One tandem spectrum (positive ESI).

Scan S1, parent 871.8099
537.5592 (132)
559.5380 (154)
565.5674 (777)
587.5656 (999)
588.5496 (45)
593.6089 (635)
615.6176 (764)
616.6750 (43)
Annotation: Tentative composition C55H108NaO5+. Another ion of the same compound would help confirm this. Eluted at 30.0 min.

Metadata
Source: Homo sapiens
Instrument: LTQ Orbitrap Velos
Run details: time: 48 h; treatment: viral protein NSP4 plasmid; strain: HEK293T; material: cells
Title: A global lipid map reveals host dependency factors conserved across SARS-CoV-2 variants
